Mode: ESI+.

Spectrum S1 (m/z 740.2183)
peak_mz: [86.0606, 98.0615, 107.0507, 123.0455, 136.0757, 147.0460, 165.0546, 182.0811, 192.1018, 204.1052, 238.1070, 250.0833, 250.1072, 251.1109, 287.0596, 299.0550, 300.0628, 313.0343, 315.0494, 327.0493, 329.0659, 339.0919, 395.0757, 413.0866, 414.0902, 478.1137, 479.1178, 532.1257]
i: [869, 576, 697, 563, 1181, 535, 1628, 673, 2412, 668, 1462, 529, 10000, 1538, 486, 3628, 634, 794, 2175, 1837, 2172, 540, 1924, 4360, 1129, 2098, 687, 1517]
Likely formula C36H37NO16 ([M+H]+, ion C36H38NO16+). (p = 0.77). Observed at 3.2 min.
Peak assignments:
  86.0606: C4H8NO+
  136.0757: C8H10NO+
  165.0546: C9H9O3+
  182.0811: C9H12NO3+
  192.1018: C11H14NO2+
  238.1070: C12H16NO4+
  250.1072: C13H16NO4+
  299.0550: C16H11O6+
  313.0343: C16H9O7+
  315.0494: C16H11O7+
  327.0493: C17H11O7+
  329.0659: C17H13O7+
  339.0919: C12H19O11+
  395.0757: C21H15O8+
  413.0866: C21H17O9+
  478.1137: C25H20NO9+
  532.1257: C28H22NO10+

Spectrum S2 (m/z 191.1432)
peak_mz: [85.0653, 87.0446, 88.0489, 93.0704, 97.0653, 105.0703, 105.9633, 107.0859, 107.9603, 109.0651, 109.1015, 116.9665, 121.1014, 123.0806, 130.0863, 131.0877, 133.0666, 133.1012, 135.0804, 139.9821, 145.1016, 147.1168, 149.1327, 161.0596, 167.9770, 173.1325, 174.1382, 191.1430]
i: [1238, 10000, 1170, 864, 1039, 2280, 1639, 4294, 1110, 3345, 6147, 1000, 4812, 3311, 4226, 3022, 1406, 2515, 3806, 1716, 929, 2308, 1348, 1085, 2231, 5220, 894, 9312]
Composition C13H19O+; not identified further. (p = 1.00). Observed at 3.2 min.
Candidates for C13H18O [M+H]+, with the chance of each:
  0.32 4-(2,6,6-trimethylcyclohex-2-en-1-ylidene)but-3-en-2-one, CC(=O)C=C=C1C(C)=CCCC1(C)C
  0.07 4-[(E)-but-2-enylidene]-3,5,5-trimethylcyclohex-2-en-1-one, CC=CC=C1C(C)=CC(=O)CC1(C)C
  0.61 none of these
Peak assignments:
  85.0653: C5H9O+
  93.0704: C7H9+ loss of C6H10O
  97.0653: C6H9O+ loss of C7H10
  105.0703: C8H9+ loss of C5H10O
  107.0859: C8H11+ loss of C5H8O
  109.0651: C7H9O+ loss of C6H10
  109.1015: C8H13+ loss of C5H6O
  121.1014: C9H13+ loss of C4H6O
  123.0806: C8H11O+ loss of C5H8
  133.1012: C10H13+ loss of C3H6O
  135.0804: C9H11O+ loss of C4H8
  145.1016: C11H13+ loss of C2H6O
  147.1168: C11H15+ loss of C2H4O
  149.1327: C11H17+ loss of C2H2O
  173.1325: C13H17+ loss of H2O
  191.1430: C13H19O+ (precursor)

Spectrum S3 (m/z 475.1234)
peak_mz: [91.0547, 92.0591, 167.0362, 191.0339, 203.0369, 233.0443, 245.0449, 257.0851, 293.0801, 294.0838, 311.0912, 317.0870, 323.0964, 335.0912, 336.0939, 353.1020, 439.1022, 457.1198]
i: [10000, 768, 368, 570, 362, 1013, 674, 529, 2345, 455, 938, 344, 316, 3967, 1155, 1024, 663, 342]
Tentative composition C23H23O11+. (p = 0.83). Observed at 3.3 min.
Peak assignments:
  91.0547: C7H7+
  191.0339: C10H7O4+
  233.0443: C12H9O5+
  245.0449: C13H9O5+
  311.0912: C18H15O5+
  335.0912: C20H15O5+
  353.1020: C20H17O6+
  439.1022: C23H19O9+ loss of 2 H2O

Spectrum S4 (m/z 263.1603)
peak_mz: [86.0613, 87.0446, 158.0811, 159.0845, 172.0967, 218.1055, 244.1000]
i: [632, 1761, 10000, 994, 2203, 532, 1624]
Tentative composition C11H23N2O5+. This ion alone may not settle the call. (p = 0.81). Observed at 3.3 min.
Peak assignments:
  87.0446: C4H7O2+
  158.0811: C7H12NO3+
  172.0967: C8H14NO3+ loss of C3H9NO2

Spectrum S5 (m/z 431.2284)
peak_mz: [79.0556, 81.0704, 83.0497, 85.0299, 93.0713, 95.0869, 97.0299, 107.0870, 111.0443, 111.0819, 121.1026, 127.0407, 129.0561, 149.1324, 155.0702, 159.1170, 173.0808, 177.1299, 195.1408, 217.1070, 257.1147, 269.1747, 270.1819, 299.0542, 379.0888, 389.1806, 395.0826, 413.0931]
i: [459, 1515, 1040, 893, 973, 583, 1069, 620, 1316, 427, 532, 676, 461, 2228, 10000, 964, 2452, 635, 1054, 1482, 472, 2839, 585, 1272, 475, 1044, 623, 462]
Tentative composition C21H35O9+. (p = 0.77). Observed at 3.3 min.
Peak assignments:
  81.0704: C6H9+
  83.0497: C5H7O+
  111.0443: C6H7O2+
  149.1324: C11H17+
  155.0702: C8H11O3+
  159.1170: C12H15+
  173.0808: C8H13O4+
  217.1070: C10H17O5+
  269.1747: C15H25O4+
  389.1806: C18H29O9+ loss of C3H6

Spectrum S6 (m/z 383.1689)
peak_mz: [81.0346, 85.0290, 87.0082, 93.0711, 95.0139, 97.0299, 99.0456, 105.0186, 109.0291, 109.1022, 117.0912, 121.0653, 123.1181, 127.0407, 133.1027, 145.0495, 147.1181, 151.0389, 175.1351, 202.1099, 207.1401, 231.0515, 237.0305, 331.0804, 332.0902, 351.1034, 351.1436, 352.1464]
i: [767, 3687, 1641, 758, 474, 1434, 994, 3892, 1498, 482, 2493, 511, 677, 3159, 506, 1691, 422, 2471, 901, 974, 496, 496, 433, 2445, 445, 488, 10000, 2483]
Precursor loses CH4O to 351.1436. Fragments with one fitting formula: 121.0653 C8H9O+, 117.0912 C6H13O2+, 109.0291 C6H5O2+, 105.0186 C3H5O4+, 87.0082 C3H3O3+, 85.0290 C4H5O2+. No formula scored well. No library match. Observed at 3.3 min.

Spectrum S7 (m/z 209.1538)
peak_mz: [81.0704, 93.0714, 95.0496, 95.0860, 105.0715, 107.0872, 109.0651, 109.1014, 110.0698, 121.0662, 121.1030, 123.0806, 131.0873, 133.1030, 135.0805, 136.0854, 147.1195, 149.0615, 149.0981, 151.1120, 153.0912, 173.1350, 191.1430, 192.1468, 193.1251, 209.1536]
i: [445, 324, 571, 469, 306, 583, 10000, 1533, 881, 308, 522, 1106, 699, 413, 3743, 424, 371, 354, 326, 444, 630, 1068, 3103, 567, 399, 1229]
Likely formula C13H20O2 ([M+H]+, ion C13H21O2+). (p = 0.85). Observed at 3.3 min.
Peak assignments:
  81.0704: C6H9+
  95.0496: C6H7O+
  95.0860: C7H11+
  109.0651: C7H9O+
  109.1014: C8H13+
  123.0806: C8H11O+ loss of C5H10O
  135.0805: C9H11O+ loss of C4H10O
  151.1120: C10H15O+ loss of C3H6O
  153.0912: C9H13O2+ loss of C4H8
  191.1430: C13H19O+ loss of H2O
  209.1536: C13H21O2+ (precursor)

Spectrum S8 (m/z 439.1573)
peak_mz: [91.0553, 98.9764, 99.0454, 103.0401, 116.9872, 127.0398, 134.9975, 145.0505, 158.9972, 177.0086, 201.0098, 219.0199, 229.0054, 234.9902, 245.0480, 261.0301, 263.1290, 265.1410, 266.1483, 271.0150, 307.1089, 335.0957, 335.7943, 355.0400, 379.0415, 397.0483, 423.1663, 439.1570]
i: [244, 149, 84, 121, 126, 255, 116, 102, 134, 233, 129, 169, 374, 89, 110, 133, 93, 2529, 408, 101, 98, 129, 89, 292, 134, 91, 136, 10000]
Tentative composition C19H28NaO10+. This scan alone may not settle the call. (p = 0.86). Observed at 3.3 min.
Peak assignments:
  91.0553: C7H7+
  103.0401: C4H7O3+
  127.0398: C6H7O3+
  145.0505: C6H9O4+
  265.1410: C13H22NaO4+
  335.0957: C11H20NaO10+
  439.1570: C19H28NaO10+ (precursor)

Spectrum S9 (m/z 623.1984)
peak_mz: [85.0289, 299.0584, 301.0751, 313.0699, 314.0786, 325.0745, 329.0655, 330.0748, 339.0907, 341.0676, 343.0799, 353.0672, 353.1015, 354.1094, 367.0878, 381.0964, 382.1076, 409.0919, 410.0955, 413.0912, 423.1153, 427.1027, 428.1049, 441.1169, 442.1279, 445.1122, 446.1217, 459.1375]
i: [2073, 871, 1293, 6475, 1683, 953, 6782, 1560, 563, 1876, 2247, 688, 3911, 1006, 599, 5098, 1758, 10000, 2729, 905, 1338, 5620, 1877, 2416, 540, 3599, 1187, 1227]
Likely formula C29H34O15 ([M+H]+, ion C29H35O15+). (p = 0.76). Observed at 3.3 min.
Peak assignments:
  85.0289: C4H5O2+
  313.0699: C17H13O6+
  314.0786: C17H14O6+•
  329.0655: C17H13O7+
  330.0748: C17H14O7+•
  341.0676: C18H13O7+
  353.0672: C19H13O7+
  353.1015: C20H17O6+
  354.1094: C20H18O6+•
  367.0878: C13H19O12+
  381.0964: C21H17O7+
  423.1153: C16H23O13+
  427.1027: C22H19O9+
  445.1122: C22H21O10+
  446.1217: C22H22O10+•

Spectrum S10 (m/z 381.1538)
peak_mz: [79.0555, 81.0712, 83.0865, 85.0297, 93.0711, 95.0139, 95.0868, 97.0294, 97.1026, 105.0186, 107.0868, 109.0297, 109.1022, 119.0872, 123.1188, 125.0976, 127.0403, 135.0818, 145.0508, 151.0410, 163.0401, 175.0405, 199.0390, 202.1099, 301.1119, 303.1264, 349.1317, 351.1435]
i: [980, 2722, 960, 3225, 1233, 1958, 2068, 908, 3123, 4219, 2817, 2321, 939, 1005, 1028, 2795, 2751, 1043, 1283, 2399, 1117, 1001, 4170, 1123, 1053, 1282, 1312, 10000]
Tentative composition C19H25O8+. Observed at 3.3 min.

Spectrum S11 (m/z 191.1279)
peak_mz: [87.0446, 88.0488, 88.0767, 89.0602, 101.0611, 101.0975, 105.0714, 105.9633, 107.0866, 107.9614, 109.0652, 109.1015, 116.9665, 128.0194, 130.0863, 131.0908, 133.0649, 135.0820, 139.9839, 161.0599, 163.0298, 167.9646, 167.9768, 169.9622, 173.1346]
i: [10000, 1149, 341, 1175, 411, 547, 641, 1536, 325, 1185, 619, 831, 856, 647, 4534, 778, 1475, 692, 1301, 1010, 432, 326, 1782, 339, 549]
Likely formula C9H18O4 ([M+H]+, ion C9H19O4+). Much of the strong signal is not assigned to this ion. Observed at 3.3 min.

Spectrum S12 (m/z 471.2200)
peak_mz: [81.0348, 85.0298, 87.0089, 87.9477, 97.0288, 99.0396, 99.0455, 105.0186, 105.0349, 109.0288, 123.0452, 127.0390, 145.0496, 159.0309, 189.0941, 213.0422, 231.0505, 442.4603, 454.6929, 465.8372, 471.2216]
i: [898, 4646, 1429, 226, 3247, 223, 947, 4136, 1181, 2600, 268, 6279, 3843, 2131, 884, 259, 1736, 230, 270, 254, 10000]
Tentative composition C23H35O10+. This ion alone may not settle the call. (p = 0.58). Observed at 3.3 min.
Peak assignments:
  97.0288: C5H5O2+
  105.0186: C3H5O4+
  109.0288: C6H5O2+
  123.0452: C7H7O2+
  127.0390: C6H7O3+
  145.0496: C6H9O4+
  231.0505: C9H11O7+
  471.2216: C23H35O10+ (precursor)

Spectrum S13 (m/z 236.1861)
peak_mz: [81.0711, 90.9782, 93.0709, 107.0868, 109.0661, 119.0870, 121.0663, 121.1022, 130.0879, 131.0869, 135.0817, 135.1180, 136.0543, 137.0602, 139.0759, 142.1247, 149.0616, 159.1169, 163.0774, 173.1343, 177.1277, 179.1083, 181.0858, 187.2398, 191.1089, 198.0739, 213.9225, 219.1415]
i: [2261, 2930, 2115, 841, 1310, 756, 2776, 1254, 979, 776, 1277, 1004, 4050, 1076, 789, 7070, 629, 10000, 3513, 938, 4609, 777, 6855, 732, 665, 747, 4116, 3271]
No formula scored well. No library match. Observed at 3.4 min.

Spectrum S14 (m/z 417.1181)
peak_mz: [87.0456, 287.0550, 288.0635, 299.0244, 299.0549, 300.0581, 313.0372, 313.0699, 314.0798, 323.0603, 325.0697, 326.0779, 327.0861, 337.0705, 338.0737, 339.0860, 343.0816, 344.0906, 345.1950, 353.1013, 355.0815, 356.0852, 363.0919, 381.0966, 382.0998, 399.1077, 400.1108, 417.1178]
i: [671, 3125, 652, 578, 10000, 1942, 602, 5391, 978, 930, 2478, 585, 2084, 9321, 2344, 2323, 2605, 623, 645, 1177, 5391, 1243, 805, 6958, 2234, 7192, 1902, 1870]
[M+H]+ of C21H20O9; a weak lead is CC1OC(c2c(O)cc(O)c3c(=O)cc(-c4ccc(O)c(O)c4)oc23)CC(O)C1O or something close to it. Likely class: Flavonoids. (p = 0.51). Observed at 3.4 min.
Candidates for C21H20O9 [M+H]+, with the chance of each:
  0.13 CC1OC(c2c(O)cc(O)c3c(=O)cc(-c4ccc(O)c(O)c4)oc23)CC(O)C1O
  0.04 CC1OC(c2c(O)cc3oc(-c4ccc(O)c(O)c4)cc(=O)c3c2O)CC(O)C1O
  0.83 none of these
Peak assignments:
  287.0550: C15H11O6+
  299.0549: C16H11O6+
  327.0861: C18H15O6+ loss of C3H6O3
  337.0705: C19H13O6+ loss of C2H8O3
  339.0860: C19H15O6+ loss of C2H6O3
  343.0816: C18H15O7+ loss of C3H6O2
  353.1013: C20H17O6+ loss of CH2O2 + H2O
  355.0815: C19H15O7+ loss of C2H6O2
  381.0966: C21H17O7+ loss of 2 H2O
  399.1077: C21H19O8+ loss of H2O
  417.1178: C21H21O9+ (precursor)

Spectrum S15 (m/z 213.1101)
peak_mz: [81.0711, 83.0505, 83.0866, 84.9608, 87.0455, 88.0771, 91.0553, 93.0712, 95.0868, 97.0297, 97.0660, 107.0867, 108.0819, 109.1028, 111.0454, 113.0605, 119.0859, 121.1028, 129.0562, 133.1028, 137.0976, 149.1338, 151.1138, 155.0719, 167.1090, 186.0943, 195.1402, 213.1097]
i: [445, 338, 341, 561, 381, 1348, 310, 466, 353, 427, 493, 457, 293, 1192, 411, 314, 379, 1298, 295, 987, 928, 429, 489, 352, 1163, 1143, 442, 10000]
Composition C9H18NaO4+; not identified further. This ion alone may not settle the call. Observed at 3.4 min.

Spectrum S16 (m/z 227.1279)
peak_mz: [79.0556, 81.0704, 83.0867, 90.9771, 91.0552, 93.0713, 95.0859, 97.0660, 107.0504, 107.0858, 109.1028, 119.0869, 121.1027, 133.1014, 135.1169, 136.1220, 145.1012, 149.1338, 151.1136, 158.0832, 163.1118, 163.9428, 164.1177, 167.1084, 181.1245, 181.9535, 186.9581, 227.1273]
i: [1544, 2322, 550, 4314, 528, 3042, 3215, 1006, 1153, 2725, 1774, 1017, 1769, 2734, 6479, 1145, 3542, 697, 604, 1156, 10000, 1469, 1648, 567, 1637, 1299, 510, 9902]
Likely formula C12H18O4 ([M+H]+, ion C12H19O4+). This scan alone may not settle the call. (p = 0.76). Observed at 3.4 min.
Peak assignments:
  81.0704: C6H9+
  91.0552: C7H7+
  95.0859: C7H11+
  107.0858: C8H11+
  133.1014: C10H13+ loss of C2H6O4
  135.1169: C10H15+ loss of C2H4O4
  145.1012: C11H13+ loss of CH6O4
  163.1118: C11H15O+ loss of CH2O2 + H2O
  227.1273: C12H19O4+ (precursor)

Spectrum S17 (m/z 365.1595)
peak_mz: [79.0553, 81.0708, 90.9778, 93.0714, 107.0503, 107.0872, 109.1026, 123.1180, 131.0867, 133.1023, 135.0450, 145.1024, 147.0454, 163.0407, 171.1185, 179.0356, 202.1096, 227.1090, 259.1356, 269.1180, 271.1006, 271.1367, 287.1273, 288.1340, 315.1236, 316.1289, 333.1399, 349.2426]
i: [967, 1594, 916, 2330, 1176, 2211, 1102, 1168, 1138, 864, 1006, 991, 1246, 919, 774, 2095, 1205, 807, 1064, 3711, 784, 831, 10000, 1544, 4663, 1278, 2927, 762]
Likely formula C19H24O7 ([M+H]+, ion C19H25O7+). (p = 0.83). Observed at 3.4 min.
Peak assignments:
  79.0553: C6H7+
  81.0708: C6H9+
  107.0503: C7H7O+
  123.1180: C9H15+
  131.0867: C10H11+
  133.1023: C10H13+
  135.0450: C8H7O2+
  145.1024: C11H13+
  269.1180: C17H17O3+ loss of C2H8O4
  287.1273: C17H19O4+ loss of C2H6O3
  315.1236: C18H19O5+ loss of CH6O2

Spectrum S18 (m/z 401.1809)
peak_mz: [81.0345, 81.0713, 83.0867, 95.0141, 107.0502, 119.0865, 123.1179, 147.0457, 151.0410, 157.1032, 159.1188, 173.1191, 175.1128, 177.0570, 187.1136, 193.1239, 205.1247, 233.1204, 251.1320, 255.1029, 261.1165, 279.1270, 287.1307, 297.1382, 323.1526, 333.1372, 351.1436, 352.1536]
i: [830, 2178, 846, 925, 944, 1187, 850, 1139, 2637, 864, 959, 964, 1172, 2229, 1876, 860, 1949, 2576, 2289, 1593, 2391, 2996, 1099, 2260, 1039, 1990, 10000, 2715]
Composition C19H29O9+; not identified further. This scan alone may not settle the call. Observed at 3.5 min.

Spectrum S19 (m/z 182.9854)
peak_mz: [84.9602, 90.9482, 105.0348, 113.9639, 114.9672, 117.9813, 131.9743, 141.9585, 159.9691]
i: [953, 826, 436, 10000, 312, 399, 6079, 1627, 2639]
Reads as inorganic or metal-containing ion. (p = 0.80). Observed at 3.5 min.

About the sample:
Sample origin: Zea mays
Mass spectrometer: Q-Exactive
Health: healthy
Method: Q-Exactive LC-MS/MS
Data set: 3D-Maize I
Keywords: Maize, Metabolomics, LC-MS/MS
